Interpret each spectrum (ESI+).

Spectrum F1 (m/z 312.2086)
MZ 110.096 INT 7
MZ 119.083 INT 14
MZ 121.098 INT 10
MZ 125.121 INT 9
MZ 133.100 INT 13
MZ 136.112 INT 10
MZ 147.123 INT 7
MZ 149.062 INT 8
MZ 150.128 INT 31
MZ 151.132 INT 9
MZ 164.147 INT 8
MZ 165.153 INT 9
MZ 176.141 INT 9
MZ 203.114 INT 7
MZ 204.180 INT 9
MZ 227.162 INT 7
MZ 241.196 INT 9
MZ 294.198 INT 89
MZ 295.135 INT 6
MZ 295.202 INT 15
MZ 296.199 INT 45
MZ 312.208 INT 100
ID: Precursor loses H2O to 294.198. Fragments with one fitting formula: 150.128 C10H16N+, 136.112 C9H14N+, 110.096 C7H12N+. Formula: undetermined. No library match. Retention time: 3.3 min.

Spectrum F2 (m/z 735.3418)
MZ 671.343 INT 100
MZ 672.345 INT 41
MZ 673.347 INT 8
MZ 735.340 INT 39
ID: Tentative composition C37H52N4NaO8S+. This ion alone may not settle the call. Retention time: 3.3 min.

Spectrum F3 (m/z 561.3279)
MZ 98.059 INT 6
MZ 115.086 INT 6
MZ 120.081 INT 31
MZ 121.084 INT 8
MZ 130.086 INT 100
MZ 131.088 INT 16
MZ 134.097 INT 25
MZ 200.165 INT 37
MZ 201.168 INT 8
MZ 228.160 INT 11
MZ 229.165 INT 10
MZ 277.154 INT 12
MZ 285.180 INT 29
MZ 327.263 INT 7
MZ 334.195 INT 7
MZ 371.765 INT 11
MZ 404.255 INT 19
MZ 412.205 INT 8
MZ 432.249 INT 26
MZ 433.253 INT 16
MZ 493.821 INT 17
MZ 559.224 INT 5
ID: Fragments with one fitting formula: 134.097 C9H12N+, 120.081 C8H10N+, 115.086 C5H11N2O+. Commonly read as 120.081 (phenylalanine immonium), though other structures fit. Formula: undetermined. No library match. Retention time: 3.3 min.

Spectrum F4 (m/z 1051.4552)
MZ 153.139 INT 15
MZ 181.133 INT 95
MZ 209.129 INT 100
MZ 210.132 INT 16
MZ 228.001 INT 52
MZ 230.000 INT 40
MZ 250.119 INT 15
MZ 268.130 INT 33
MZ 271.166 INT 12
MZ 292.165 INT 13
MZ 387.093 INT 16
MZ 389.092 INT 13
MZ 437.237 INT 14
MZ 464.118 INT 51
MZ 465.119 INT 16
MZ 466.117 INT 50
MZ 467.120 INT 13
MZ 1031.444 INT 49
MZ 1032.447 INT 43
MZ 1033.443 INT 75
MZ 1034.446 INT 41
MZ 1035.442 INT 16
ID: Precursor loses H2O to 1033.443, HF to 1031.444. Fragments with one fitting formula: 153.139 C9H17N2+. Formula: undetermined. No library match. Retention time: 3.4 min.

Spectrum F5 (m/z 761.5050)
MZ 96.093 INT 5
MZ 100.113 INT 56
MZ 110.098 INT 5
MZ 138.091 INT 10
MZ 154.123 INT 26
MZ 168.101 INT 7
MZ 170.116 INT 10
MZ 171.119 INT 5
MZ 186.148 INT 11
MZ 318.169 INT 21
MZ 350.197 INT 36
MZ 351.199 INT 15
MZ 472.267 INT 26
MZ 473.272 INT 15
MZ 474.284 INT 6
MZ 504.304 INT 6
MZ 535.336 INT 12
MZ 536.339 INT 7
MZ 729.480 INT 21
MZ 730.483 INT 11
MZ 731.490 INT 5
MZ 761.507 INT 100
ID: Precursor loses CH4O to 729.480. Likely formula C41H68N4O9 ([M+H]+, ion C41H69N4O9+). Class: Peptidomimetics. Confidence 0.85. Retention time: 3.4 min.
Candidates for C41H68N4O9 [M+H]+, with the chance of each: CCC(C)C(C(CC(=O)N1CCCC1C(OC)C(C)C(=O)OC(Cc1ccccc1)C(=O)OC)OC)N(C)C(=O)C(NC(=O)C(C(C)C)N(C)C)C(C)C (in silico) 0.16; not listed 0.84

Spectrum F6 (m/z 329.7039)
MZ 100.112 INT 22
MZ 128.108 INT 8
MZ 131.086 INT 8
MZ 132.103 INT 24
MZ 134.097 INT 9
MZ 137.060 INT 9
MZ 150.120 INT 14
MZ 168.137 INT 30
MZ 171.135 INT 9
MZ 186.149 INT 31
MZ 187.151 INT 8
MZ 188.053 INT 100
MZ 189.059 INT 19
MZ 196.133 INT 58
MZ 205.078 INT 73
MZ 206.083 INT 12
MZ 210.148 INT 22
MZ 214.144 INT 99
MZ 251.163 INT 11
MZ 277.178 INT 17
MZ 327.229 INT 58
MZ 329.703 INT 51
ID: Fragments with one fitting formula: 128.108 C7H14NO+, 100.112 C6H14N+. Formula: undetermined. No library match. Retention time: 3.4 min.

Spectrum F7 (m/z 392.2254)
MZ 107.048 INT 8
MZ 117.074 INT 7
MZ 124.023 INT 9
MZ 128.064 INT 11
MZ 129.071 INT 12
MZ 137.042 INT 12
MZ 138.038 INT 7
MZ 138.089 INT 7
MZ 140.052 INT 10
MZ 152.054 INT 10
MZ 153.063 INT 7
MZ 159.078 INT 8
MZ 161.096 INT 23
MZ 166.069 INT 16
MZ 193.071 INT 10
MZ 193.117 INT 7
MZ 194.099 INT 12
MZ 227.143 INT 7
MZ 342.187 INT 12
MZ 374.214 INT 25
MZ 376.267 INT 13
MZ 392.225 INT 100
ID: Precursor loses H2O to 374.214. Tentative composition C22H34NO3S+. Retention time: 3.7 min.

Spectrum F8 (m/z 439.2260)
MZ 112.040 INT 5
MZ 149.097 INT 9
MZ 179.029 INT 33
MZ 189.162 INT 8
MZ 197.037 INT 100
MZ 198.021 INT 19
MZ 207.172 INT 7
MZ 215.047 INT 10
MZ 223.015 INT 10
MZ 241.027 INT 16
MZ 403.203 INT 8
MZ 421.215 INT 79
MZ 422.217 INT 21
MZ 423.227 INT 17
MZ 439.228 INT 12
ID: Precursor loses H2O to 421.215. Fragments with one fitting formula: 149.097 C10H13O+, 112.040 C5H6NO2+. Formula: undetermined. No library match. Retention time: 3.7 min.

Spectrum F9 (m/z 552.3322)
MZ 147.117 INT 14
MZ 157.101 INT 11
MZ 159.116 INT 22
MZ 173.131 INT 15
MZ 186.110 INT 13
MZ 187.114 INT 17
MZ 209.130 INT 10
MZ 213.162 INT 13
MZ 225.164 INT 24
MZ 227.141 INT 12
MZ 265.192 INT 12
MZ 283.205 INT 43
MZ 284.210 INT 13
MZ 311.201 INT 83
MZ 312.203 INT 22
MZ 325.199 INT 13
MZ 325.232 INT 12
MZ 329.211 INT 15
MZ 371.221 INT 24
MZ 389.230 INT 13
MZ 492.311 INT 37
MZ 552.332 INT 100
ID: Precursor loses C2H4O2 to 492.311. Fragments with one fitting formula: 157.101 C12H13+, 147.117 C11H15+. Formula: undetermined. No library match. Retention time: 3.9 min.

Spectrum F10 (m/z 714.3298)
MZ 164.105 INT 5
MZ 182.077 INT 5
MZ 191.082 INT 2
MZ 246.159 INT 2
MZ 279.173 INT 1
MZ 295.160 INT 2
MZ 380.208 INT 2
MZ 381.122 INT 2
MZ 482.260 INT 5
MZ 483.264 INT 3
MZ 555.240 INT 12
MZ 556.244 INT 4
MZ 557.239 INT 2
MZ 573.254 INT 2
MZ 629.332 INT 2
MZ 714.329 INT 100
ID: Likely formula C37H49N5O6S ([M+Na]+, ion C37H49N5NaO6S+). This scan alone may not settle the call. Confidence 0.72. Retention time: 4.0 min.

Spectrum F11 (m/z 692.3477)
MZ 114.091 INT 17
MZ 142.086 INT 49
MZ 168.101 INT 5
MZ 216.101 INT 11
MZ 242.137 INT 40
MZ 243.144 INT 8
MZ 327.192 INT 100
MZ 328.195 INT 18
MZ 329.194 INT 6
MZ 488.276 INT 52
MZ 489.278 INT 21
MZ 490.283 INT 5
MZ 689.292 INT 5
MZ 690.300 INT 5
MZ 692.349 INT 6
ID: Likely formula C37H49N5O6S ([M+H]+, ion C37H50N5O6S+). This ion alone may not settle the call. Confidence 0.72. Retention time: 4.0 min.

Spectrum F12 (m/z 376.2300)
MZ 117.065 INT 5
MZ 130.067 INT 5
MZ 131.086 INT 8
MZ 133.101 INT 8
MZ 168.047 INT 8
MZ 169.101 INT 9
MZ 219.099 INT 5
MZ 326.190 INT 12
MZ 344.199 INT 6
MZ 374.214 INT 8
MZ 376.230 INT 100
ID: Tentative composition C22H31FNO3+. Confidence 0.57. Retention time: 4.0 min.
Candidates for C22H30FNO3 [M+H]+, with the chance of each: COC1C=CC(C2C=C(CF)C(C3C=NCCC3)=CC2)C(CCC(=O)O)C1 0.46; not listed 0.54

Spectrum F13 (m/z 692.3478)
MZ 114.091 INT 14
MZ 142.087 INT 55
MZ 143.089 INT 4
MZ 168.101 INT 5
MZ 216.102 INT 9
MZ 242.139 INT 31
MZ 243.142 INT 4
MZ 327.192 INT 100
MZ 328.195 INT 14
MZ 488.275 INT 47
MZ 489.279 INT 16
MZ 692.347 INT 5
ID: Likely formula C37H49N5O6S ([M+H]+, ion C37H50N5O6S+). This ion alone may not settle the call. Confidence 0.72. Retention time: 4.0 min.

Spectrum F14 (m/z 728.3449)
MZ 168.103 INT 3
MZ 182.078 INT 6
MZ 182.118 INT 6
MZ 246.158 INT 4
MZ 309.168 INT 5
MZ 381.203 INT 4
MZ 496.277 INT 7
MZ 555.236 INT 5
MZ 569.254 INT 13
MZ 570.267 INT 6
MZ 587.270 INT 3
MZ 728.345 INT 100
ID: Tentative composition C41H47N5NaO6+. This scan alone may not settle the call. Confidence 0.65. Retention time: 4.5 min.

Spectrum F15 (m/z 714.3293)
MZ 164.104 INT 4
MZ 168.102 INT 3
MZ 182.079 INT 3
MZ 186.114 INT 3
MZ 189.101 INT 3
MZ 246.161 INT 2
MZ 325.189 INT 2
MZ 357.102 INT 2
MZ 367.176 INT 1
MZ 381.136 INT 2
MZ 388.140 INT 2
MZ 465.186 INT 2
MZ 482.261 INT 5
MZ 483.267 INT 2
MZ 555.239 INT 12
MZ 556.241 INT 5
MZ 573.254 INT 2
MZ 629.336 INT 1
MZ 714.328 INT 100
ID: Likely formula C37H49N5O6S ([M+Na]+, ion C37H49N5NaO6S+). Confidence 0.74. Retention time: 4.7 min.

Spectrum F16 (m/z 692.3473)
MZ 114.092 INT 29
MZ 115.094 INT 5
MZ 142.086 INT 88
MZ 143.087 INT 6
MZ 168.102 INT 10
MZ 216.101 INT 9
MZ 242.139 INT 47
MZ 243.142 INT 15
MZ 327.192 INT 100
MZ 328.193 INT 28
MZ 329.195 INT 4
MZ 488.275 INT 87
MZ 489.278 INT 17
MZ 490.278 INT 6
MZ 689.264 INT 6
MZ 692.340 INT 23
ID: Likely formula C37H49N5O6S ([M+H]+, ion C37H50N5O6S+). This ion alone may not settle the call. Confidence 0.72. Retention time: 4.7 min.

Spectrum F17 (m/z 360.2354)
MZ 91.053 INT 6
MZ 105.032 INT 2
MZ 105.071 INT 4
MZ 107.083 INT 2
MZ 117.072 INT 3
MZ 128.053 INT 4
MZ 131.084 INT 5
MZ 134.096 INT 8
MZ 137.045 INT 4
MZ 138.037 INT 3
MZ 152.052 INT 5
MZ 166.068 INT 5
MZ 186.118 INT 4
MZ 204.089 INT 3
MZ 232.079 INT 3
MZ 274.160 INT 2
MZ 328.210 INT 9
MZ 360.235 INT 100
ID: Precursor loses CH4O to 328.210. Tentative composition C22H34NOS+. Confidence 0.54. Retention time: 4.8 min.
Candidates for C22H33NOS [M+H]+, with the chance of each: Curacin D, C=CCC(CCC=CC=CCCC=CC1CSC(C2CC2C)=N1)OC 0.40; C=CCC(CCC(C)=CC=CCCC=CC1CSC(C2CC2)=N1)OC 0.04; not listed 0.56

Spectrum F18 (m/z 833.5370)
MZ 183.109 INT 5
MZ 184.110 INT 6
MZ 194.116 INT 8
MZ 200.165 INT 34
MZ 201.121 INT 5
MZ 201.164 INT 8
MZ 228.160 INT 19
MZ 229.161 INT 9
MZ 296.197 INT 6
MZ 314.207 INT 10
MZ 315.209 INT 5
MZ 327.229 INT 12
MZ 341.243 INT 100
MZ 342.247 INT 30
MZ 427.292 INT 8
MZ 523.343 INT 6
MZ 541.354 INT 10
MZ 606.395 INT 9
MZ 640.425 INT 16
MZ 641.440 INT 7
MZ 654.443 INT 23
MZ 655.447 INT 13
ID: Likely formula C43H72N6O10 ([M+H]+, ion C43H73N6O10+). Confidence 0.85. Retention time: 4.8 min.

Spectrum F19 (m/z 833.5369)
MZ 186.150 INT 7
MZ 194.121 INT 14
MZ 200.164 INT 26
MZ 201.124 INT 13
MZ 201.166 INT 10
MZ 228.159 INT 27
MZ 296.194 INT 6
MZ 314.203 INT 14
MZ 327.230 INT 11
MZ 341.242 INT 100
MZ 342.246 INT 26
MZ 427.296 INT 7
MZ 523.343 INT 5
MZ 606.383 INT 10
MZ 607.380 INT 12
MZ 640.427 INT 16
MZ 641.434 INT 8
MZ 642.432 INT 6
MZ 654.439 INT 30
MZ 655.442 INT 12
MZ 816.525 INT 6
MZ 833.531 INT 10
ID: Likely formula C43H72N6O10 ([M+H]+, ion C43H73N6O10+). Confidence 0.84. Retention time: 4.8 min.

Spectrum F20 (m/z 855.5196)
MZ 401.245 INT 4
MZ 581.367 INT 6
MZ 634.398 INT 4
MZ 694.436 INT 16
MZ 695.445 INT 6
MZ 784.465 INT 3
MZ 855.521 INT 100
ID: Likely formula C43H72N6O10 ([M+Na]+, ion C43H72N6NaO10+). This ion alone may not settle the call. Confidence 0.80. Retention time: 4.9 min.

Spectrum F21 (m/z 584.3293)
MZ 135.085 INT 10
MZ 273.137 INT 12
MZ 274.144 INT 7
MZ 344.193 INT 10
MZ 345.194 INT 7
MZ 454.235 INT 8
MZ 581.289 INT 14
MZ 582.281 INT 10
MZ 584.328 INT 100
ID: Tentative composition C30H47N3NaO7+. This scan alone may not settle the call. Confidence 0.72. Retention time: 5.0 min.

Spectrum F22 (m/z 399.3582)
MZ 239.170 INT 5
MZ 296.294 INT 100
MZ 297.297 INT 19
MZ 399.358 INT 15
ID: Likely formula C23H46N2O3 ([M+H]+, ion C23H47N2O3+). This scan alone may not settle the call. Confidence 0.77. Retention time: 5.0 min.
Candidates for C23H46N2O3 [M+H]+, with the chance of each: pendecamaine, CCCCCCCCCCCCCCCC(=O)NCCC[N+](C)(C)CC(=O)[O-] 0.44; not listed 0.56

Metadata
Source: Cyanobacteria
MS platform: maXis
Project: Cyanobacteria Plate 32 33 34
